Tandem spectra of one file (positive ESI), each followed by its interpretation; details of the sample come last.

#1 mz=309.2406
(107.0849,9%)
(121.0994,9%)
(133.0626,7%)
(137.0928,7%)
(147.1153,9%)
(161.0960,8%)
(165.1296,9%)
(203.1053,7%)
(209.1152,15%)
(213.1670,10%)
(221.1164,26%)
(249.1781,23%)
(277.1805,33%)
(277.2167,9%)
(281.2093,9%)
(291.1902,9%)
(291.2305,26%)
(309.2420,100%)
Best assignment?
Neutral losses: C2H4 to 281.2093. Fragments with one fitting formula: 107.0849 C8H11+. Eluted at 1.1 min.

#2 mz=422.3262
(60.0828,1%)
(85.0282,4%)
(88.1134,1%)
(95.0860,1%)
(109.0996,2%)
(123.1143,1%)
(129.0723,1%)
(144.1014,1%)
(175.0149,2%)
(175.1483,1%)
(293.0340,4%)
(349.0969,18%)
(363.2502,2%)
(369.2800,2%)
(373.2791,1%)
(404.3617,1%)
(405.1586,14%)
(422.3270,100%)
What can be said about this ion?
Neutral losses: C3H9N to 363.2502. Fragments with one fitting formula: 95.0860 C7H11+, 85.0282 C4H5O2+. Eluted at 1.1 min.

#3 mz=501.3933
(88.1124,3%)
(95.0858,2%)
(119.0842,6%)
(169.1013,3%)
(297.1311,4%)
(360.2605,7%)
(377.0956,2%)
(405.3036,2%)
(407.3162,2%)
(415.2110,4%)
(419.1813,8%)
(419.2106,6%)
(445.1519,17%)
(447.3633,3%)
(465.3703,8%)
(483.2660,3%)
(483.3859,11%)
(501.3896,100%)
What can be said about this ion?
Best ion formula, uncertain: C32H53O4+. Eluted at 1.1 min.

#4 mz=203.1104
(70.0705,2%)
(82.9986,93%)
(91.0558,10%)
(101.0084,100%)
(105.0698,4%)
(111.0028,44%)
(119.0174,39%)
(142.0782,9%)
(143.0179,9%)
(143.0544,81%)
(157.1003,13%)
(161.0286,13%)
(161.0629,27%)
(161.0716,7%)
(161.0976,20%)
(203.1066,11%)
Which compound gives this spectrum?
Neutral losses: C3H6 to 161.0629. Eluted at 1.1 min.

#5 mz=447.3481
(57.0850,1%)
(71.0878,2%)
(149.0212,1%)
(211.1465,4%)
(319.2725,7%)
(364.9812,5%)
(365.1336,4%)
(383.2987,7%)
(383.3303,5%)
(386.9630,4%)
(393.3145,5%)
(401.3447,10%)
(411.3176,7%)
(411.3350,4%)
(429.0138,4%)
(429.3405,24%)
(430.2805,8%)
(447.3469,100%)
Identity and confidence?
Best ion formula, uncertain: C28H47O4+. Eluted at 1.2 min.

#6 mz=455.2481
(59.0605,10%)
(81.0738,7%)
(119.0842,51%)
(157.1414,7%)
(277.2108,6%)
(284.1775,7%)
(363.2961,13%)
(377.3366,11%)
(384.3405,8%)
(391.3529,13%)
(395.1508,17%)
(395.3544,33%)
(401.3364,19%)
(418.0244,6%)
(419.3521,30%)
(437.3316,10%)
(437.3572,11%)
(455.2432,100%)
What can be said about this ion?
Fragments with one fitting formula: 59.0605 C2H7N2+. Eluted at 1.3 min.

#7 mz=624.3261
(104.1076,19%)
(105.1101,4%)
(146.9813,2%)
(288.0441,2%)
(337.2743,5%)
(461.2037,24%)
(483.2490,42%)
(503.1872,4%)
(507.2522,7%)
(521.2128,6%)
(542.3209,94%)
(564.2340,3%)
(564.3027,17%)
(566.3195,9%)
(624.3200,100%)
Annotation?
Neutral losses: C2H4O2 to 564.3027. Fragments with one fitting formula: 104.1076 C5H14NO+. Often a marker: 104.1076 (choline); isomers are possible. Eluted at 1.3 min.

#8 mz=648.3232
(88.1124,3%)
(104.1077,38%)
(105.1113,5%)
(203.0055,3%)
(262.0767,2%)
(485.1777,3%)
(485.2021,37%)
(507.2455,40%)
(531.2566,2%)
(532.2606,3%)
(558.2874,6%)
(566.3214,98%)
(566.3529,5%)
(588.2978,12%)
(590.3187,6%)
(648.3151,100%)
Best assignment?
Neutral losses: C2H4O2 to 588.2978. Fragments with one fitting formula: 104.1077 C5H14NO+. Often a marker: 104.1077 (choline); isomers are possible. Eluted at 1.3 min.

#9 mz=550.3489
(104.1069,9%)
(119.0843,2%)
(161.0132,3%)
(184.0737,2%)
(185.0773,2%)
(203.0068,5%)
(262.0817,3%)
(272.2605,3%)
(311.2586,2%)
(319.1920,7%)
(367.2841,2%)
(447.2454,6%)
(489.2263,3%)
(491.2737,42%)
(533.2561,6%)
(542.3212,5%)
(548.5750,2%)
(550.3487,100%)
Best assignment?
Neutral losses: C3H9N to 491.2737. Fragments with one fitting formula: 104.1069 C5H14NO+. Often a marker: 104.1069 (choline); isomers are possible. Eluted at 1.4 min.

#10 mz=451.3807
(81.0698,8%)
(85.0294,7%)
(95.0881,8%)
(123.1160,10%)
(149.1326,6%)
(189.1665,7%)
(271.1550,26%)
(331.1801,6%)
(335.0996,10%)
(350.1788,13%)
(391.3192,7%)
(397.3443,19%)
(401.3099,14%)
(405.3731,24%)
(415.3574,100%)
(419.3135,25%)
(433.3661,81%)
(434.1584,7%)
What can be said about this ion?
Best ion formula, uncertain: C28H51O4+. Eluted at 1.5 min.
Peak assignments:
- 81.0698 = C6H9+
- 123.1160 = C9H15+
- 149.1326 = C11H17+
- 391.3192 = C25H43O3+ (loss of C3H8O)
- 397.3443 = C28H45O+ (loss of 3 H2O)
- 405.3731 = C27H49O2+ (loss of CH2O2)
- 415.3574 = C28H47O2+ (loss of 2 H2O)
- 433.3661 = C28H49O3+ (loss of H2O)

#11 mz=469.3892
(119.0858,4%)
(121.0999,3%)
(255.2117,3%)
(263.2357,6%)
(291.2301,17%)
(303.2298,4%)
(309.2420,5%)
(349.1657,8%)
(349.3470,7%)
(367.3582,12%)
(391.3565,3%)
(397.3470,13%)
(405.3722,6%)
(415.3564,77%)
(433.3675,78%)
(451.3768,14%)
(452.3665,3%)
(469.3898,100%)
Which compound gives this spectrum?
Likely formula C28H52O5 ([M+H]+, ion C28H53O5+). Eluted at 1.5 min.
Peak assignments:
- 119.0858 = C9H11+
- 255.2117 = C19H27+
- 263.2357 = C18H31O+
- 309.2420 = C19H33O3+ (loss of C9H20O2)
- 349.3470 = C24H45O+ (loss of C4H8O4)
- 367.3582 = C24H47O2+ (loss of C4H6O3)
- 391.3565 = C26H47O2+ (loss of C2H6O3)
- 397.3470 = C28H45O+ (loss of H8O4)
- 405.3722 = C27H49O2+ (loss of CH2O2 + H2O)
- 415.3564 = C28H47O2+ (loss of 3 H2O)
- 433.3675 = C28H49O3+ (loss of 2 H2O)
- 451.3768 = C28H51O4+ (loss of H2O)
- 469.3898 = precursor

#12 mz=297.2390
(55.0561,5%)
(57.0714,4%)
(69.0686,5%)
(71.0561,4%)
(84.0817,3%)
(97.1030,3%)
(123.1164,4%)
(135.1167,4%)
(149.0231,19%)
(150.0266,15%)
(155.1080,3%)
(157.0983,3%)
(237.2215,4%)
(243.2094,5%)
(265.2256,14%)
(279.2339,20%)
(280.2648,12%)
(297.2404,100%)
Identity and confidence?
Unassigned. Eluted at 1.9 min.

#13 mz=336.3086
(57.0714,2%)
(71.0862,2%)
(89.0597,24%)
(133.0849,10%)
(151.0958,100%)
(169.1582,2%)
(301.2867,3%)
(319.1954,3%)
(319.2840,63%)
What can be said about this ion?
[M+NH4]+ of C18H38O4; a weak lead is Triethylene Glycol Monododecyl Ether, CCCCCCCCCCCCOCCOCCOCCO or something close to it. Eluted at 2.0 min.
Peak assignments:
- 151.0958 = C6H15O4+ (loss of C12H27N)
- 319.2840 = C18H39O4+ (loss of NH3)
Ranked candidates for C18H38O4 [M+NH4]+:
- Triethylene Glycol Monododecyl Ether, CCCCCCCCCCCCOCCOCCOCCO: 0.70
- 2-[2-[2-(10-methylundecoxy)ethoxy]ethoxy]ethanol, CC(C)CCCCCCCCCOCCOCCOCCO: 0.06
- 2-[2-[2-(3-methylundecoxy)ethoxy]ethoxy]ethanol, CCCCCCCCC(C)CCOCCOCCOCCO: 0.05
- 2-[2-[2-(9-methylundecoxy)ethoxy]ethoxy]ethanol, CCC(C)CCCCCCCCOCCOCCOCCO: 0.04
- 2-[2-[2-(5-methylundecoxy)ethoxy]ethoxy]ethanol, CCCCCCC(C)CCCCOCCOCCOCCO: 0.03
- none of these: 0.12

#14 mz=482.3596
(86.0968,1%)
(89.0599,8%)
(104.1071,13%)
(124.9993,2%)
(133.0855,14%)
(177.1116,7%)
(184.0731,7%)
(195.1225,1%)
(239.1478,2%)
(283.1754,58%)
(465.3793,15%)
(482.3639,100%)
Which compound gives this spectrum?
Fragments with one fitting formula: 104.1071 C5H14NO+, 89.0599 C4H9O2+. Often a marker: 104.1071 (choline); isomers are possible. Eluted at 2.0 min.

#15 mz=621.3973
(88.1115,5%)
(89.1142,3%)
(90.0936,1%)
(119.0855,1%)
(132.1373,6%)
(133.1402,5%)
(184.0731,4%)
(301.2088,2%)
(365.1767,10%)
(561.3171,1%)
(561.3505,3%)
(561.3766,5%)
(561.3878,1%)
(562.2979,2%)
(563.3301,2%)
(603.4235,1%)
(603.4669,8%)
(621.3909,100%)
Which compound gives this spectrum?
Neutral losses: C2H4O2 to 561.3766. Fragments with one fitting formula: 132.1373 C7H18NO+, 119.0855 C9H11+, 88.1115 C5H14N+. Eluted at 2.2 min.

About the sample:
Run type: pooled QC
Dataset: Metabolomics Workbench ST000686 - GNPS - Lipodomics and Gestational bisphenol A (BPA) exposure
